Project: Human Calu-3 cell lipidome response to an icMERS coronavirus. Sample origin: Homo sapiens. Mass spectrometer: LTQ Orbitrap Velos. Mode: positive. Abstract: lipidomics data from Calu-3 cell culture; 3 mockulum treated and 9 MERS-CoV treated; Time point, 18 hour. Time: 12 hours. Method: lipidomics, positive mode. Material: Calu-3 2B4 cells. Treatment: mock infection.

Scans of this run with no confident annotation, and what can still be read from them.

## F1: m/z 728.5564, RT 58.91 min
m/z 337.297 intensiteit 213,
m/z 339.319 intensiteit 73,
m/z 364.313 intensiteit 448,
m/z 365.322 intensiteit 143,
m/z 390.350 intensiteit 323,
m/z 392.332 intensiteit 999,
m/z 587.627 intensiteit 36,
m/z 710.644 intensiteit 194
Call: Tentative composition C41H79NO7P+. This scan alone may not settle the call. Confidence 0.74.

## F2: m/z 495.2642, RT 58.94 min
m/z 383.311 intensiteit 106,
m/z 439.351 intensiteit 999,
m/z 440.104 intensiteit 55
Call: Composition C30H40O4P+; not identified further. This scan alone may not settle the call. Some main peaks are unassigned, so the spectrum may be mixed.

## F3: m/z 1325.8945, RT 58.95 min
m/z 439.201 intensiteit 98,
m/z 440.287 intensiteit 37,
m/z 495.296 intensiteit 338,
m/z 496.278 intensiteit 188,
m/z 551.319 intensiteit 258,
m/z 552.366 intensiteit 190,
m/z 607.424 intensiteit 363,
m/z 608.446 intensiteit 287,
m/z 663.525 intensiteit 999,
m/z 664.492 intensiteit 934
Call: Tentative composition C84H127O8P2+. This ion alone may not settle the call. Some main peaks are unassigned, so the spectrum may be mixed.

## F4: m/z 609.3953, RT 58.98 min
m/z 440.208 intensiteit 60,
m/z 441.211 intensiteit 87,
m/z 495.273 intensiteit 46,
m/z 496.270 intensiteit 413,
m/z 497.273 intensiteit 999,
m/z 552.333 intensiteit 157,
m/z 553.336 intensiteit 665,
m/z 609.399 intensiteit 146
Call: Tentative composition C38H56O4P+. The selected precursor is its M+2 isotope peak.

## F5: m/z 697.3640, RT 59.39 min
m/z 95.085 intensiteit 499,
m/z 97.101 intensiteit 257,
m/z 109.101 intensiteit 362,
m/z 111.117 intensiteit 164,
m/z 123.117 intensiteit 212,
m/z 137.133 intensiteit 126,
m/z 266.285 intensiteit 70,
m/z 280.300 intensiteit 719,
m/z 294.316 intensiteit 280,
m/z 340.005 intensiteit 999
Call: Fragments with one fitting formula: 123.117 C9H15+, 111.117 C8H15+, 109.101 C8H13+, 97.101 C7H13+, 95.085 C7H11+.

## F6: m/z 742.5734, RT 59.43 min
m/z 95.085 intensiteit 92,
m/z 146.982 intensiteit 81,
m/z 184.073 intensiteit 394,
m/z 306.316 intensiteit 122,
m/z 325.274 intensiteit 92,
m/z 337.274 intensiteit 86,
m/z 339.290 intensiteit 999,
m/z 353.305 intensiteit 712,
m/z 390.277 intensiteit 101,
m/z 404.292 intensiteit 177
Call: Tentative composition C42H81NO7P+.

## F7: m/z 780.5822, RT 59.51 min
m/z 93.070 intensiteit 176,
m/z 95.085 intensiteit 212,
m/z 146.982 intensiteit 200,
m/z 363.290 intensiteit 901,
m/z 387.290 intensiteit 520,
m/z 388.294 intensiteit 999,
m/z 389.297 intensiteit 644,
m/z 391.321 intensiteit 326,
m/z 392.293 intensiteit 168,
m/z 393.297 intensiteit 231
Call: Fragments with one fitting formula: 95.085 C7H11+, 93.070 C7H9+.

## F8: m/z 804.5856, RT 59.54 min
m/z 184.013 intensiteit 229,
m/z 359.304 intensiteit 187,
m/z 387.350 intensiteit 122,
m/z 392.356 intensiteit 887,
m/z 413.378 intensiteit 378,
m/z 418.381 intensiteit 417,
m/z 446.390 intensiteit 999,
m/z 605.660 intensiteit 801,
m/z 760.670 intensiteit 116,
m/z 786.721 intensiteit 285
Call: Composition C47H83NO7P+; not identified further. Class: Glycerophospholipids. This scan alone may not settle the call. Confidence 0.94.

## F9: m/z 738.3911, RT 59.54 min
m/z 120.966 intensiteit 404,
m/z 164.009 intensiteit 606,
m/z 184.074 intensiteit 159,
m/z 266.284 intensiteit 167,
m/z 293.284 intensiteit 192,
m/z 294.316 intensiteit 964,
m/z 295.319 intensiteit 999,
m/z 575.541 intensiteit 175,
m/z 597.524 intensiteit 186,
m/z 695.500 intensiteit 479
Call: No confident match or formula.

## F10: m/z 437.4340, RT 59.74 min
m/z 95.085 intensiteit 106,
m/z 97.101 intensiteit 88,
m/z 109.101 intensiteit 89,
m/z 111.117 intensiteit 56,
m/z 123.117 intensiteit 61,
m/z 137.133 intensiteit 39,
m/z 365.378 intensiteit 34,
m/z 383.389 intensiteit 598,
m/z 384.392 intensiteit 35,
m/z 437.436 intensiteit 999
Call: Ranked ion formulas (unconfirmed): C29H57O2+, score 0.88. Fragments with one fitting formula: 123.117 C9H15+, 111.117 C8H15+, 109.101 C8H13+, 97.101 C7H13+, 95.085 C7H11+.

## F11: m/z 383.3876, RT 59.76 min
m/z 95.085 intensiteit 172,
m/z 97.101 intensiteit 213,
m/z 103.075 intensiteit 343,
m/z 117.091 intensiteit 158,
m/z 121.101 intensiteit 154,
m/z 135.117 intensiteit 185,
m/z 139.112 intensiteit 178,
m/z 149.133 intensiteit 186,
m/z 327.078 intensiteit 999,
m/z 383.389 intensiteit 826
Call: C25H51O2+; most likely C25H50O2 as [M+H]+. No structure assigned. Class: Fatty Acyls. Confidence 0.87.
Chance of each structure for C25H50O2 [M+H]+: Methyl tetracosanoate, CCCCCCCCCCCCCCCCCCCCCCCC(=O)OC 38%; not listed 62%

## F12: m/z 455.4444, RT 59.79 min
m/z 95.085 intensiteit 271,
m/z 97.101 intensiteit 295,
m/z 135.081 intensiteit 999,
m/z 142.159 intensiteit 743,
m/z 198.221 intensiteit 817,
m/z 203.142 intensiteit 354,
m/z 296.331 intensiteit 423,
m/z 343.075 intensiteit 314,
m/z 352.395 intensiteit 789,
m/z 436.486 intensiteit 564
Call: Tentative composition C29H59O3+. This scan alone may not settle the call.

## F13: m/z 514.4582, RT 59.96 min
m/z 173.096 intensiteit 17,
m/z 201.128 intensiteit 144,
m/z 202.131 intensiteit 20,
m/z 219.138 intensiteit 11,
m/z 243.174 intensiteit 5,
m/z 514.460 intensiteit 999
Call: Composition C32H61NNaO2+; not identified further. This ion alone may not settle the call.

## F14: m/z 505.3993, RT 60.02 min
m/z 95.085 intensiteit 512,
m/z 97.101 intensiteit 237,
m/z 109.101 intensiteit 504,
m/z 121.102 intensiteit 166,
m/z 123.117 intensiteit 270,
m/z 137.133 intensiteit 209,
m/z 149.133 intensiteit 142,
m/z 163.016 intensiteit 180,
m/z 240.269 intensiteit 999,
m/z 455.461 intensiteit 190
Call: Tentative composition C30H53N2O4+. This scan alone may not settle the call. Confidence 0.72.

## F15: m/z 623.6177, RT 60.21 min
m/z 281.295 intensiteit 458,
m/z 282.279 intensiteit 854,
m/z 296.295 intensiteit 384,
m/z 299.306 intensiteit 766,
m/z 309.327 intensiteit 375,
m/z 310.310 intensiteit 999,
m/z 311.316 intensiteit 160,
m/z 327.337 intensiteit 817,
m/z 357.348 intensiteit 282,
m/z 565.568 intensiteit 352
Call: Tentative composition C38H79N4O2+. This scan alone may not settle the call. Confidence 0.72.
Chance of each structure for C38H78N4O2 [M+H]+: CCCCCCCCCCCCCCCC(=O)NCCNCCNCCNC(=O)CCCCCCCCCCCCCCC 27%; not listed 73%
